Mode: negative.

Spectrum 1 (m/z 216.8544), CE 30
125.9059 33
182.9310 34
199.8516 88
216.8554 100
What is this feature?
Likely inorganic or metal-containing ion. This scan alone may not settle the call. It comes off at 3.7 min.

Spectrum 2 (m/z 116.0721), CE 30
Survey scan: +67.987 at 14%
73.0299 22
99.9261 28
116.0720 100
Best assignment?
Composition C5H10NO2-; not identified further. This scan alone may not settle the call. It comes off at 3.7 min.

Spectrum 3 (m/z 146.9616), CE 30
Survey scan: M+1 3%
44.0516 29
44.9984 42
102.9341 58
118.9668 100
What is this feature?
Likely inorganic or metal-containing ion. This scan alone may not settle the call. It comes off at 3.7 min.

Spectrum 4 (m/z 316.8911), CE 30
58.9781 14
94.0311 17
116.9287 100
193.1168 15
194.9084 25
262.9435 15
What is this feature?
Likely inorganic or metal-containing ion. It comes off at 3.7 min.

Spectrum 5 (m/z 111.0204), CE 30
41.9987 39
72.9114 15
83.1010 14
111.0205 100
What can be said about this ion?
C4H3N2O2-; most likely C4H4N2O2 as [M-H]-. No structure assigned. It comes off at 3.7 min.
Annotated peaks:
41.9987 = CNO- (C3H3NO lost)
111.0205 = precursor
Candidates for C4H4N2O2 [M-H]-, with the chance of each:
43% Uracil, O=c1cc[nH]c(=O)[nH]1
4% 4-methylidenepyrazolidine-3,5-dione, C=C1C(=O)NNC1=O
53% something else

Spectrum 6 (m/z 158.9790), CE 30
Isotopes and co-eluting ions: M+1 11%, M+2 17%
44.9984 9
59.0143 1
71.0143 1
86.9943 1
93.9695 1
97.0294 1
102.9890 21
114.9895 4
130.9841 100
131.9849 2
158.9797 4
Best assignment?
Reads as magnesium adduct ion (MgC3H3O6-). It comes off at 3.7 min.

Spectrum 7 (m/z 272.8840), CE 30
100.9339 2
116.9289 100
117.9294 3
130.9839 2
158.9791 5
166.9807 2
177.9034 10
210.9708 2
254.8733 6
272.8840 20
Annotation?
Likely inorganic or metal-containing ion. It comes off at 3.7 min.

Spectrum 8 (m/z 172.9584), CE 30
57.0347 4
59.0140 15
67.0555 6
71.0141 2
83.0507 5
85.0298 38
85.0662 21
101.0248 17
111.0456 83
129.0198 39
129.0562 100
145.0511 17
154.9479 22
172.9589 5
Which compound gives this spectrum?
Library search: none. No formula scored well. The spectrum may be mixed. It comes off at 3.7 min.

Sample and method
Sample origin: Chryseobacterium timonianum
MS platform: Thermo Orbitrap Exploris 120
Material: sterilized milk culture
Treatment: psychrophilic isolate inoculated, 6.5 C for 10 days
Strain: isolate C5
Group: psychrophile
Method: negative ion mode
Sample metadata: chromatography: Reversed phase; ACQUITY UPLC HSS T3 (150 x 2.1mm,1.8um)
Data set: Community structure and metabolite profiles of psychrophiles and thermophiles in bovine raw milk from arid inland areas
